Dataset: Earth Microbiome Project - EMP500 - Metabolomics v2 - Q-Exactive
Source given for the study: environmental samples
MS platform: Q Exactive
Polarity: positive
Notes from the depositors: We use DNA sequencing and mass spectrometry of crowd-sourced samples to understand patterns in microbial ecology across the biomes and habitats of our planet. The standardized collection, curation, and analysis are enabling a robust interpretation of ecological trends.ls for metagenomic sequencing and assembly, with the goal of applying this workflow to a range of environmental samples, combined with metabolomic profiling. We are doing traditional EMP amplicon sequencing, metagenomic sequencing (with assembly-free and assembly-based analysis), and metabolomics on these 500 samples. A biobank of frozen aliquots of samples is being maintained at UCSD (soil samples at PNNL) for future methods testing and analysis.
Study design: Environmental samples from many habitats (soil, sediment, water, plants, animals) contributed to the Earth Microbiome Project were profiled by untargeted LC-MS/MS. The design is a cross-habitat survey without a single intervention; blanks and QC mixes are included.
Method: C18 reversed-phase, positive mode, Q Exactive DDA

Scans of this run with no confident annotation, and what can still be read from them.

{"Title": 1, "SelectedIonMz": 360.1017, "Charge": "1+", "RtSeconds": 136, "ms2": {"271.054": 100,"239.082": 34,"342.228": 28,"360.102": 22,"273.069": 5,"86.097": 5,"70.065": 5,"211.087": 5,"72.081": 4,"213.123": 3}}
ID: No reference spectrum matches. Ranked ion formulas (unconfirmed): C17H18N3O4S+ (73% of fragment height). If right, neutral C17H17N3O4S, [M+H]+. Under C17H18N3O4S+: fragment formulas: 273.069 C14H13N2O2S+, 271.054 C14H11N2O2S+, 239.082 C14H11N2O2+, 211.087 C13H11N2O+, 86.097 C5H12N+, 70.065 C4H8N+.

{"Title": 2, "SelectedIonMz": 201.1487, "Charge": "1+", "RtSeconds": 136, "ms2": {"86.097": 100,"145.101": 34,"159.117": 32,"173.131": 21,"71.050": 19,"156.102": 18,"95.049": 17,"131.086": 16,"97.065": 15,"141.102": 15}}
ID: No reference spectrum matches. No confident formula. Small ions: 156.102 C8H14NO2+, 141.102 C7H13N2O+, 97.065 C6H9O+, 71.050 C4H7O+.

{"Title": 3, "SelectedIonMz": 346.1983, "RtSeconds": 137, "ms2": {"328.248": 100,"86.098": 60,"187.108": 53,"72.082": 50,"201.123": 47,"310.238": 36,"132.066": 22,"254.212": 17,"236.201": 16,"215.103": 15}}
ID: Best ion formula, uncertain: C15H28N3O6+. A better scan would help confirm this.

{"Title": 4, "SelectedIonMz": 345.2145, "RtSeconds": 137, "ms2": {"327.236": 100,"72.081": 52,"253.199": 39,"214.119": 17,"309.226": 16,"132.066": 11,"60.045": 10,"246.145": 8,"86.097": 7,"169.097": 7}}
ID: Best ion formula, uncertain: C15H29N4O5+. A better scan would help confirm this.

{"Title": 5, "SelectedIonMz": 373.2814, "Charge": "1+", "RtSeconds": 140, "ms2": {"129.102": [100, "C6H13N2O+"],"84.081": [58, "C5H10N+"],"373.281": [19, "C18H37N4O4+ precursor"],"86.097": [17, "C5H12N+"],"197.165": [9, "C11H21N2O+ (loss of C7H16N2O3)"],"72.081": [9, "C4H10N+"],"242.186": [8, "C12H24N3O2+ (loss of C6H13NO2)"],"101.108": [6, "C5H13N2+"],"245.186": [5, "C12H25N2O3+ (loss of C6H12N2O)"],"224.177": 3}}
ID: Tentatively Leu-Lys-Leu, CC(C)CC(N)C(=O)NC(CCCCN)C(=O)NC(CC(C)C)C(=O)O or a related isomer (C18H36N4O4, [M+H]+). Class: Polypeptides. Confidence 0.52.

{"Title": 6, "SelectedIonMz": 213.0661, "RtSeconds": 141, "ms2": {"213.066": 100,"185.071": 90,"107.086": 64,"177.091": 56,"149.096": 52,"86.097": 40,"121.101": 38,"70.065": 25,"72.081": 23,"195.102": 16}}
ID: Composition C12H9N2O2+; not identified further. A better scan would help confirm this.

{"Title": 7, "SelectedIonMz": 325.1627, "RtSeconds": 142, "ms2": {"325.162": [100, "C15H26NaO6+ precursor"],"307.152": [11, "C15H24NaO5+ (loss of H2O)"],"85.065": [2, "C5H9O+"],"307.113": 2,"97.065": [1, "C6H9O+"],"109.065": [1, "C7H9O+"],"95.049": [1, "C6H7O+"],"99.044": [1, "C5H7O2+"],"263.163": 1,"149.096": [1, "C10H13O+ (loss of C5H13NaO5)"]}}
ID: Best ion formula, uncertain: C15H26NaO6+. Confidence 0.53.

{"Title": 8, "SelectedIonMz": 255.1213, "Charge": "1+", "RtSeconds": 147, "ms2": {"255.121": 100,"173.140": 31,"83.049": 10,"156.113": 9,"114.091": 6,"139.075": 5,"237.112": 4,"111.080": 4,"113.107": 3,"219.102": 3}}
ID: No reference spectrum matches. No confident formula. Neutral losses: H2O to 237.112. Small ions: 173.140 C7H17N4O+, 156.113 C7H14N3O+, 139.075 C8H11O2+, 114.091 C6H12NO+, 113.107 C6H13N2+, 111.080 C7H11O+, 83.049 C5H7O+.

{"Title": 9, "SelectedIonMz": 251.1394, "Charge": "1+", "RtSeconds": 149, "ms2": {"120.081": [100, "C8H10N+ (loss of C5H9NO3)"],"180.102": [97, "C10H14NO2+ (loss of C3H5NO)"],"233.154": 11,"233.118": 10,"149.096": [10, "C10H13O+ (loss of C3H6N2O2)"],"205.122": 10,"121.065": [9, "C8H9O+ (loss of C5H10N2O2)"],"145.101": 8,"109.065": [7, "C7H9O+ (loss of C6H10N2O2)"],"107.086": [7, "C8H11+ (loss of C5H8N2O3)"]}}
ID: Tentatively COC(=O)C(Cc1ccccc1)NC(=O)C(C)N or a related isomer (C13H18N2O3, [M+H]+). Class: Carboxylic acids and derivatives. Confidence 0.56.
Candidates for C13H18N2O3 [M+H]+, with the chance of each: COC(=O)C(Cc1ccccc1)NC(=O)C(C)N: 0.56; not listed: 0.44

{"Title": 10, "SelectedIonMz": 311.1833, "Charge": "1+", "RtSeconds": 150, "ms2": {"311.183": [100, "C15H28NaO5+ precursor"],"135.044": [11, "C8H7O2+ (loss of C7H21NaO3)"],"293.138": 3,"125.060": [2, "C7H9O2+ (loss of C8H19NaO3)"],"99.044": [1, "C5H7O2+"],"83.049": [1, "C5H7O+"],"109.065": [1, "C7H9O+"],"95.049": [1, "C6H7O+"],"293.174": 1,"95.086": [1, "C7H11+"]}}
ID: Composition C15H28NaO5+; not identified further. A better scan would help confirm this. Confidence 0.93.

{"Title": 11, "SelectedIonMz": 325.1401, "Charge": "1+", "RtSeconds": 151, "ms2": {"191.082": [100, "C10H11N2O2+ (*n1c(=O)c(=O)[nH]c2cc(C)c(C)cc21)"],"307.125": 27,"81.034": [16, "C5H5O+"],"85.029": [16, "C4H5O2+"],"99.044": [13, "C5H7O2+"],"69.034": [10, "C4H5O+"],"307.154": 8,"71.050": [7, "C4H7O+"],"84.081": [7, "C5H10N+"],"85.065": [7, "C5H9O+"]}}
ID: Likely Quinoxalinedione + 2Methyl +, Cc1cc2[nH]c(=O)c(=O)n(CC(O)C(O)C(O)CO)c2cc1C (C15H20N2O6, [M+H]+). Class: Diazanaphthalenes. Confidence 0.79.
Candidates for C15H20N2O6 [M+H]+, with the chance of each: Quinoxalinedione + 2Methyl +, Cc1cc2[nH]c(=O)c(=O)n(CC(O)C(O)C(O)CO)c2cc1C: 0.79; not listed: 0.21

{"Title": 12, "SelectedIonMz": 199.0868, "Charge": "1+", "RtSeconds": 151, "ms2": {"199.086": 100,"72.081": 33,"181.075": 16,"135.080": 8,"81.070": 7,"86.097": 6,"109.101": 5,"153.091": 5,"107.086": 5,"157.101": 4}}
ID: Ion C12H11N2O+, likely [M+H]+ of C12H10N2O; structure open.

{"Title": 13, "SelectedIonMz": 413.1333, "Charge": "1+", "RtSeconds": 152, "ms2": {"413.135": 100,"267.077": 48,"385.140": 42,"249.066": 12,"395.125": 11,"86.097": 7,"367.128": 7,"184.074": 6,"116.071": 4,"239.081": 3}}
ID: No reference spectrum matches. Ranked ion formulas (unconfirmed): C21H21N2O7+ (85% of fragment height). If right, neutral C21H20N2O7, [M+H]+. Under C21H21N2O7+: main product ions: 385.140 C20H21N2O6+, 367.128 C20H19N2O5+, 267.077 C15H11N2O3+, 249.066 C15H9N2O2+, 239.081 C14H11N2O2+, 116.071 C5H10NO2+, 86.097 C5H12N+. Neutral losses: CH2O2 to 367.128.

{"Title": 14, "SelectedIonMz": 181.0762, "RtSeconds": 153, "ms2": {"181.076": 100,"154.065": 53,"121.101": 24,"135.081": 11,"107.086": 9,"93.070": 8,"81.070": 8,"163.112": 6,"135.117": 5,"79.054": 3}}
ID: Ion C12H9N2+, likely [M+H]+ of C12H8N2; structure open.

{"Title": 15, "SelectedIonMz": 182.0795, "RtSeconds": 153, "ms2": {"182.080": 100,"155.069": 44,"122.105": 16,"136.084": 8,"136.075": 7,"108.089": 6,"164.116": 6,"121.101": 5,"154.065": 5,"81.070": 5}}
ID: Best ion formula, uncertain: C12H9N2+. The selected precursor is its M+1 isotope peak.

{"Title": 16, "SelectedIonMz": 336.1925, "Charge": "1+", "RtSeconds": 155, "ms2": {"143.118": [100, "C7H15N2O+ (loss of C10H11NO3)"],"72.081": [72, "C4H10N+"],"171.113": [38, "C8H15N2O2+ (loss of C9H11NO2)"],"166.086": [27, "C9H12NO2+ (loss of C8H14N2O2)"],"120.081": [23, "C8H10N+"],"237.123": [4, "C12H17N2O3+ (loss of C5H9NO)"],"318.207": 3,"318.172": 2,"70.066": 2,"100.076": 2}}
ID: Tentatively Ala-Val-Phe, CC(N)C(=O)NC(C(=O)NC(Cc1ccccc1)C(=O)O)C(C)C or a related isomer (C17H25N3O4, [M+H]+). Class: Polypeptides. Confidence 0.53.
Candidates for C17H25N3O4 [M+H]+, with the chance of each: Ala-Val-Phe, CC(N)C(=O)NC(C(=O)NC(Cc1ccccc1)C(=O)O)C(C)C: 0.25; Val-Ala-Phe, CC(NC(=O)C(N)C(C)C)C(=O)NC(Cc1ccccc1)C(=O)O: 0.07; not listed: 0.68

{"Title": 17, "SelectedIonMz": 316.2120, "Charge": "1+", "RtSeconds": 156, "ms2": {"316.212": [100, "C16H30NO5+ precursor"],"86.097": [33, "C5H12N+"],"157.134": 31,"132.066": [7, "C5H10NO3+ (loss of C11H20O2)"],"185.129": 6,"157.076": 5,"298.201": [5, "C16H28NO4+ (loss of H2O)"],"60.045": [4, "C2H6NO+"],"242.175": [4, "C13H24NO3+ (loss of C3H6O2)"],"240.085": 3}}
ID: Ion C16H30NO5+, likely [M+H]+ of C16H29NO5; structure open. Class: Carboxylic acids and derivatives. Confidence 0.81.

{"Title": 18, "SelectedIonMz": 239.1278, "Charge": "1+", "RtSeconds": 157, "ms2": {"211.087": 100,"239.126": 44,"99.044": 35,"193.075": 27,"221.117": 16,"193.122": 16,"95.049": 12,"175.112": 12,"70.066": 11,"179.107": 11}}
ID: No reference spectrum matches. No confident formula. Neutral losses: H2O to 221.117, CH2O2 to 193.122, C2H4O2 to 179.107, CH2O2 + H2O to 175.112. Small ions: 99.044 C5H7O2+, 95.049 C6H7O+, 70.066 C4H8N+.

{"Title": 19, "SelectedIonMz": 165.1275, "RtSeconds": 159, "ms2": {"147.081": 100,"119.086": [57, "C9H11+ (loss of C2H6O)"],"165.128": [46, "C11H17O+ precursor"],"147.117": 20,"91.054": [19, "C7H7+ (loss of C4H10O)"],"123.081": [18, "C8H11O+ (loss of C3H6)"],"107.086": [17, "C8H11+ (loss of C3H6O)"],"121.101": 16,"105.070": [15, "C8H9+ (loss of C3H8O)"],"137.096": [12, "C9H13O+ (loss of C2H4)"]}}
ID: Composition C11H17O+; not identified further. Confidence 1.00.

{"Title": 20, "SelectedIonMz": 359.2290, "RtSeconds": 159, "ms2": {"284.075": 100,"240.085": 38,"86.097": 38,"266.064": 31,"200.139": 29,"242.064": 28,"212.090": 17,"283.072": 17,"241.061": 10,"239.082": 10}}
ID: Composition C16H31N4O5+; not identified further. A better scan would help confirm this. Much of the strong signal is not assigned to this ion.

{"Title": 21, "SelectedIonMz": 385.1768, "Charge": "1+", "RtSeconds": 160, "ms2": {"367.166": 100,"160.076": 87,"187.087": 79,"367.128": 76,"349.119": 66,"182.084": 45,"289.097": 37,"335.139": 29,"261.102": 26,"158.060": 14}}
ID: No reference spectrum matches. Ranked ion formulas (unconfirmed): C16H30N2NaO5S+ (78% of fragment height); C21H25N2O5+ (73% of fragment height). Neutral losses: H2O to 367.166.

{"Title": 22, "SelectedIonMz": 225.1105, "RtSeconds": 161, "ms2": {"225.110": [100, "C10H18NaO4+ precursor"],"179.143": 19,"107.086": [12, "C8H11+ (loss of C2H7NaO4)"],"121.101": 10,"123.081": [10, "C8H11O+ (loss of C2H7NaO3)"],"207.138": 10,"161.133": 10,"95.086": [9, "C7H11+ (loss of C3H7NaO4)"],"125.096": [9, "C8H13O+ (loss of C2H5NaO3)"],"119.086": [8, "C9H11+ (loss of CH7NaO4)"]}}
ID: Best ion formula, uncertain: C10H18NaO4+. The call may need more than this one scan. Confidence 0.53.

{"Title": 23, "SelectedIonMz": 367.1292, "Charge": "1+", "RtSeconds": 162, "ms2": {"367.130": [100, "C20H19N2O5+ precursor"],"307.108": [10, "C18H15N2O3+ (loss of C2H4O2)"],"208.097": [8, "C11H14NO3+ (loss of C9H5NO2)"],"160.076": [4, "C10H10NO+"],"349.120": 4,"289.098": [3, "C18H13N2O2+ (loss of C2H6O3)"],"187.086": [3, "C11H11N2O+ (loss of C9H8O4)"],"148.076": [2, "C9H10NO+"],"305.130": 2,"182.084": [2, "C12H10N2+•"]}}
ID: Best ion formula, uncertain: C20H19N2O5+. Confidence 0.70.

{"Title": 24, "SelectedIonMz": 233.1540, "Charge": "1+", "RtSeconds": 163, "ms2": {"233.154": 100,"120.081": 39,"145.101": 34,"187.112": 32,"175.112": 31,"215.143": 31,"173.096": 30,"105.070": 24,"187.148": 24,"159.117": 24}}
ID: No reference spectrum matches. No confident formula. Neutral losses: H2O to 215.143, CH2O2 to 187.148, C2H6O to 187.112. Small ions: 159.117 C12H15+, 105.070 C8H9+.

{"Title": 25, "SelectedIonMz": 425.1346, "Charge": "1+", "RtSeconds": 164, "ms2": {"425.137": [100, "C22H21N2O7+ precursor"],"397.140": [41, "C21H21N2O6+ (loss of CO)"],"349.080": 32,"407.124": [19, "C22H19N2O6+ (loss of H2O)"],"365.077": [12, "C19H13N2O6+ (loss of C3H8O)"],"211.144": 12,"183.149": 10,"70.065": [9, "C4H8N+"],"379.129": [8, "C21H19N2O5+ (loss of CH2O2)"],"389.114": [7, "C22H17N2O5+ (loss of 2 H2O)"]}}
ID: Best ion formula, uncertain: C22H21N2O7+. Confidence 0.87.

{"Title": 26, "SelectedIonMz": 267.0765, "Charge": "1+", "RtSeconds": 164, "ms2": {"257.092": 100,"267.077": [55, "C15H11N2O3+ precursor"],"193.076": [42, "C13H9N2+ (loss of C2H2O3)"],"249.066": [36, "C15H9N2O2+ (loss of H2O)"],"221.071": [24, "C14H9N2O+ (loss of CH2O2)"],"239.082": [21, "C14H11N2O2+ (loss of CO)"],"179.060": [7, "C12H7N2+ (loss of C3H4O3)"],"205.076": [5, "C14H9N2+ (loss of CH2O3)"],"195.092": [5, "C13H11N2+ (loss of C2O3)"],"212.070": [4, "C13H10NO2+ (loss of C2HNO)"]}}
ID: Composition C15H11N2O3+; not identified further. Confidence 0.99.

{"Title": 27, "SelectedIonMz": 431.1815, "Charge": "1+", "RtSeconds": 165, "ms2": {"431.182": [100, "C22H27N2O7+ precursor"],"221.105": [23, "C12H15NO3+•"],"233.092": [13, "C12H13N2O3+ (loss of C10H14O4)"],"238.107": [9, "C12H16NO4+ (loss of C10H11NO3)"],"355.129": [8, "C19H19N2O5+ (loss of C3H8O2)"],"206.081": [7, "C11H12NO3+"],"188.071": [6, "C11H10NO2+"],"190.086": [6, "C11H12NO2+"],"160.076": [5, "C10H10NO+"],"178.086": [4, "C10H12NO2+"]}}
ID: Best ion formula, uncertain: C22H27N2O7+. Confidence 0.85.

{"Title": 28, "SelectedIonMz": 401.1711, "Charge": "1+", "RtSeconds": 166, "ms2": {"401.172": [100, "C21H25N2O6+ precursor"],"86.097": [29, "C5H12N+"],"203.082": [27, "C11H11N2O2+ (loss of C10H14O4)"],"383.124": 17,"221.105": [14, "C12H15NO3+•"],"199.181": 12,"339.134": [9, "C19H19N2O4+ (loss of C2H6O2)"],"160.076": [9, "C10H10NO+"],"325.119": [8, "C18H17N2O4+ (loss of C3H8O2)"],"383.163": 8}}
ID: Best ion formula, uncertain: C21H25N2O6+. Confidence 0.57.

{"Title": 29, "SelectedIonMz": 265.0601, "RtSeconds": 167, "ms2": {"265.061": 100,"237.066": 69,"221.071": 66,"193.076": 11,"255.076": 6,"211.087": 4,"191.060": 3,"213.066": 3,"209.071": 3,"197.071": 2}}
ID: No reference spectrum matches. Ranked ion formulas (unconfirmed): C7H13N4O5S+ (66% of fragment height). Neutral losses: CO to 237.066, CO2 to 221.071.

{"Title": 30, "SelectedIonMz": 463.1343, "Charge": "1+", "RtSeconds": 168, "ms2": {"301.082": [100, "C15H13N2O5+ (loss of C6H10O5)"],"283.071": [26, "C15H11N2O4+ (loss of C6H12O6)"],"273.087": [21, "C14H13N2O4+ (loss of C7H10O6)"],"211.087": [13, "C13H11N2O+"],"239.082": [9, "C14H11N2O2+"],"265.061": [7, "C15H9N2O3+ (loss of C6H14O7)"],"85.029": [7, "C4H5O2+"],"255.076": 3,"241.061": 3,"69.034": 3}}
ID: Best ion formula, uncertain: C21H23N2O10+. Another ion of the same compound would help confirm this. Confidence 0.50.

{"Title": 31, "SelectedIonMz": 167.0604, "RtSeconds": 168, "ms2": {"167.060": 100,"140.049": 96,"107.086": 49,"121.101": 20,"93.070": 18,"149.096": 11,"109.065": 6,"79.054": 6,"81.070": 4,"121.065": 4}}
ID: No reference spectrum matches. No confident formula. Neutral losses: HCN to 140.049. Small ions: 107.086 C8H11+, 93.070 C7H9+.

{"Title": 32, "SelectedIonMz": 399.1545, "RtSeconds": 169, "ms2": {"399.157": [100, "C21H23N2O6+ precursor"],"367.129": [36, "C20H19N2O5+ (loss of CH4O)"],"381.146": [26, "C21H21N2O5+ (loss of H2O)"],"363.134": [26, "C21H19N2O4+ (loss of 2 H2O)"],"307.107": [11, "C18H15N2O3+ (loss of C3H8O3)"],"331.107": [11, "C20H15N2O3+ (loss of CH8O3)"],"182.084": [10, "C12H10N2+•"],"70.066": [9, "C4H8N+"],"303.112": [9, "C19H15N2O2+ (loss of C2H8O4)"],"353.150": [9, "C20H21N2O4+ (loss of CH2O2)"]}}
ID: Best ion formula, uncertain: C21H23N2O6+. Confidence 0.54.

{"Title": 33, "SelectedIonMz": 221.0709, "RtSeconds": 169, "ms2": {"221.071": [100, "C14H9N2O+ precursor"],"193.076": [80, "C13H9N2+ (loss of CO)"],"211.087": 53,"179.107": 9,"161.096": 8,"133.101": 7,"135.081": 7,"175.112": 7,"119.086": 7,"107.085": 6}}
ID: Best ion formula, uncertain: C14H9N2O+. Confidence 0.66.

{"Title": 34, "SelectedIonMz": 255.0758, "Charge": "1+", "RtSeconds": 171, "ms2": {"195.055": [100, "C12H7N2O+ (loss of C2H4O2)"],"211.087": [31, "C13H11N2O+ (loss of CO2)"],"209.071": [29, "C13H9N2O+ (loss of CH2O2)"],"181.076": [28, "C12H9N2+ (loss of C2H2O3)"],"169.076": [21, "C11H9N2+ (loss of C3H2O3)"],"255.077": [19, "C14H11N2O3+ precursor"],"213.066": [16, "C12H9N2O2+ (loss of C2H2O)"],"237.066": [15, "C14H9N2O2+ (loss of H2O)"],"154.065": [8, "C11H8N+ (loss of C3H3NO3)"],"182.060": [7, "C12H8NO+ (loss of C2H3NO2)"]}}
ID: Ion C14H11N2O3+, likely [M+H]+ of C14H10N2O3; structure open. Confidence 0.78.
